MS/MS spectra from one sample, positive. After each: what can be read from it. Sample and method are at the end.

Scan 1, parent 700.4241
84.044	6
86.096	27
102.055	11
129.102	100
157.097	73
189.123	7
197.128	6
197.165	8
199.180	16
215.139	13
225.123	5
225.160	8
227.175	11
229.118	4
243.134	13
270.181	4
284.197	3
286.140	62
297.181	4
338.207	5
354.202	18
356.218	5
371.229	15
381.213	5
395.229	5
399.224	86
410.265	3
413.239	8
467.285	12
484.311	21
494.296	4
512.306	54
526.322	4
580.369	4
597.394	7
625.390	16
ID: Precursor loses C2H5NO2 to 625.390. Fragments with one fitting formula: 157.097 C7H13N2O2+, 129.102 C6H13N2O+, 86.096 C5H12N+. Possible markers: 86.096 (leucine or isoleucine immonium). Formula: undetermined. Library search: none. RT = 309 s

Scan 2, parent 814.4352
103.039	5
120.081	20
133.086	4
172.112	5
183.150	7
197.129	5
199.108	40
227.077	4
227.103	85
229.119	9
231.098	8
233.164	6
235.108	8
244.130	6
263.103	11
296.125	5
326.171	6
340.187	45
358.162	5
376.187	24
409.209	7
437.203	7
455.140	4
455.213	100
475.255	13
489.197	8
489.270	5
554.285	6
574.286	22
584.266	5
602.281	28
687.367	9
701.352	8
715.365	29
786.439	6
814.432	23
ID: Fragments with one fitting formula: 172.112 C12H14N+, 120.081 C8H10N+, 103.039 C4H7O3+. Possible markers: 120.081 (phenylalanine immonium). Formula: undetermined. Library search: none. RT = 309 s

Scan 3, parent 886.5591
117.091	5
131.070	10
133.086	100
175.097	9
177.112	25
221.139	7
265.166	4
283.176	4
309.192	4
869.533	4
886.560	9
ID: C39H84NO20+; most likely C39H80O20 as [M+NH4]+. No structure assigned. (p = 0.90). RT = 319 s.
Structure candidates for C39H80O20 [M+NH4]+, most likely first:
  COCCOCCOCCOCCOCCOCCOCCOCCOCCOCCOCCOCCOCCOCCOCCOCCOCCOCCOCCO, p=10%
  other, p=90%

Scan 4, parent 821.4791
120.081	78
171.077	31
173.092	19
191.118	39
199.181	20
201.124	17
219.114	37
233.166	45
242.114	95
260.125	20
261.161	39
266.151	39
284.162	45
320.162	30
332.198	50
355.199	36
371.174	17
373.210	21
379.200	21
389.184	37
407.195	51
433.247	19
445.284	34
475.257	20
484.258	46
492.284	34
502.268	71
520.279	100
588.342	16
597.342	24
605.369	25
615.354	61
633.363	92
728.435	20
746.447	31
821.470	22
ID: Precursor loses C2H5NO2 to 746.447. Fragments with one fitting formula: 173.092 C7H13N2O3+, 120.081 C8H10N+. Possible markers: 120.081 (phenylalanine immonium). Formula: undetermined. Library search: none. RT = 330 s

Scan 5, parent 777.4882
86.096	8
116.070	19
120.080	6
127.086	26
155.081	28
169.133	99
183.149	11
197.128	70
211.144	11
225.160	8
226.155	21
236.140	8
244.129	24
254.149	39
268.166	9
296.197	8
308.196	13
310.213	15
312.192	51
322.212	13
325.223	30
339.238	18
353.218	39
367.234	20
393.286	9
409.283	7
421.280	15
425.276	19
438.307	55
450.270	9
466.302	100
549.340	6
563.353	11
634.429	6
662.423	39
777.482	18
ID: Fragments with one fitting formula: 120.080 C8H10N+, 116.070 C5H10NO2+, 86.096 C5H12N+. Formula: undetermined. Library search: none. RT = 313 s

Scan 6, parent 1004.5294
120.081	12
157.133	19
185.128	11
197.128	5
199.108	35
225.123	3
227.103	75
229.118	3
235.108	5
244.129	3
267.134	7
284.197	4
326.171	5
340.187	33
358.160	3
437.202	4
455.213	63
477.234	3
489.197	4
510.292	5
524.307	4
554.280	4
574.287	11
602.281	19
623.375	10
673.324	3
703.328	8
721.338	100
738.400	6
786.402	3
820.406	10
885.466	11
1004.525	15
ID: Fragments with one fitting formula: 157.133 C8H17N2O+, 120.081 C8H10N+. Formula: undetermined. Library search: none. RT = 327 s

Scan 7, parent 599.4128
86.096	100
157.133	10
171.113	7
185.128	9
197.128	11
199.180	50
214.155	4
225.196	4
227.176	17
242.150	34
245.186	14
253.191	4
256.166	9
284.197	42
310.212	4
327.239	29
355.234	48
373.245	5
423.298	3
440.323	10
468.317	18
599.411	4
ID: Fragments with one fitting formula: 171.113 C8H15N2O2+, 157.133 C8H17N2O+, 86.096 C5H12N+. Possible markers: 86.096 (leucine or isoleucine immonium). Formula candidates: C29H55N6O7+ (100% of fragment height). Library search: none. RT = 322 s

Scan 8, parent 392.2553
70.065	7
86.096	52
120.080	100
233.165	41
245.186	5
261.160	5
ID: Main product ions: 233.165 C14H21N2O+, 120.080 C8H10N+, 86.096 C5H12N+. [M+H]+ of C21H33N3O4; a weak lead is Phe-Leu-Ile, CCC(C)C(NC(=O)C(CC(C)C)NC(=O)C(N)Cc1ccccc1)C(=O)O or something close to it. (p = 0.52). RT = 317 s

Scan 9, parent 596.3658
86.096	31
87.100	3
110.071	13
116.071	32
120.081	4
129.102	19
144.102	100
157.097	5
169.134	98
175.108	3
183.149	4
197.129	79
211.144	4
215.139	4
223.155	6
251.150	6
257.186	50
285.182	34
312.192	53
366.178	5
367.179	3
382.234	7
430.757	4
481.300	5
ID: Fragments: 197.129 C10H17N2O2+, 169.134 C9H17N2O+, 144.102 C7H14NO2+. Ion formula probably C29H50N5O8+. (p = 0.51). RT = 311 s

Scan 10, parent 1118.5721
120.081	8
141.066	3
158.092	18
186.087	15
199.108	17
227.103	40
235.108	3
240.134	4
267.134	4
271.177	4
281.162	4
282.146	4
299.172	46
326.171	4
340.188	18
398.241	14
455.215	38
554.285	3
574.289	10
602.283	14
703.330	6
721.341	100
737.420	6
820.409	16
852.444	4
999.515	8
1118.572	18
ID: Fragments with one fitting formula: 158.092 C6H12N3O2+, 120.081 C8H10N+. Formula: undetermined. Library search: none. RT = 326 s

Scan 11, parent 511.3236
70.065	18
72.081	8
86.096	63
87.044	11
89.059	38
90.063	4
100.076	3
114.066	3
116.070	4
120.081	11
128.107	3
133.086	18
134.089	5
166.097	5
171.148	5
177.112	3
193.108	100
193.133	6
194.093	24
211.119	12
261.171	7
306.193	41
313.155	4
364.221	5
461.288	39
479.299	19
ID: Fragments with one fitting formula: 89.059 C4H9O2+, 86.096 C5H12N+, 70.065 C4H8N+. Possible markers: 89.059 (polyethylene glycol unit), 86.096 (leucine or isoleucine immonium), 70.065 (proline immonium). Formula: undetermined. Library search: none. RT = 329 s

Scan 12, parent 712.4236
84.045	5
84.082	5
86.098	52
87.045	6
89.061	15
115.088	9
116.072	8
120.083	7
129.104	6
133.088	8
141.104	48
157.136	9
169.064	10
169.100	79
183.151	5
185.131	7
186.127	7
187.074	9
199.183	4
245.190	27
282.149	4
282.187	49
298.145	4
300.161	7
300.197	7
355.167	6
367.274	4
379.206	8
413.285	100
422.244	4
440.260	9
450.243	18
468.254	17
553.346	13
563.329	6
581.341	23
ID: Fragments: 581.341 C30H49N2O9+, 468.254 C19H38N3O10+, 245.190 C17H25O+. Ion formula probably C33H58N7O10+. RT = 329 s

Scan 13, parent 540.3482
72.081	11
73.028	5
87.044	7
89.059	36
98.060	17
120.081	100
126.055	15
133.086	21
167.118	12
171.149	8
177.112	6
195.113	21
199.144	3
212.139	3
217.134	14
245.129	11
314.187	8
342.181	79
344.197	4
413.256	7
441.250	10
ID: Fragments with one fitting formula: 167.118 C9H15N2O+, 120.081 C8H10N+, 89.059 C4H9O2+. Possible markers: 120.081 (phenylalanine immonium), 89.059 (polyethylene glycol unit). Formula: undetermined. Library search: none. RT = 339 s

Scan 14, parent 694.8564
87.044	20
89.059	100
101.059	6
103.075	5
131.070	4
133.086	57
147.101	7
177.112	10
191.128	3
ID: Fragments with one fitting formula: 147.101 C7H15O3+, 89.059 C4H9O2+, 87.044 C4H7O2+. Possible markers: 89.059 (polyethylene glycol unit). Formula: undetermined. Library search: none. RT = 329 s

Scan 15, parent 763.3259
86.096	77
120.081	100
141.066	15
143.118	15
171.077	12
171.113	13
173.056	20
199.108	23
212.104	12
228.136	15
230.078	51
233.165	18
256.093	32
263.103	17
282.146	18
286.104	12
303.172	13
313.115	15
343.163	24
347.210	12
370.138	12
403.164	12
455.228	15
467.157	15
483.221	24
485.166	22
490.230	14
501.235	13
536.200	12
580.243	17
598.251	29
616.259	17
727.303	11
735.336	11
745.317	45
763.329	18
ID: Precursor loses 2 H2O to 727.303. Fragments with one fitting formula: 143.118 C7H15N2O+, 120.081 C8H10N+, 86.096 C5H12N+. Possible markers: 120.081 (phenylalanine immonium), 86.096 (leucine or isoleucine immonium). Formula: undetermined. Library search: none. RT = 317 s

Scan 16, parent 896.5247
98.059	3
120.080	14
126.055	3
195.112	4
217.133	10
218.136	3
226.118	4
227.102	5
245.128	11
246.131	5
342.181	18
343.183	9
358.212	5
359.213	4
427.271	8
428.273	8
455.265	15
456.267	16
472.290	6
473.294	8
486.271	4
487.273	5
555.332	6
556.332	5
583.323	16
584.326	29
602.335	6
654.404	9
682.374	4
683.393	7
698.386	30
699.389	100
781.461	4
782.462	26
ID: Fragments: 782.462 C44H60N7O6+, 584.326 C34H42N5O4+, 342.181 C19H24N3O3+, 245.128 C14H17N2O2+, 217.133 C13H17N2O+, 120.080 C8H10N+. Ion formula probably C45H70N9O10+. (p = 0.56). RT = 319 s

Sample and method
Source: Burkholderia
Mass spectrometer: Orbitrap ID-X
Medium: M20
Extract: XAD resin
Method: Orbitrap ID-X LC-MS/MS
Title: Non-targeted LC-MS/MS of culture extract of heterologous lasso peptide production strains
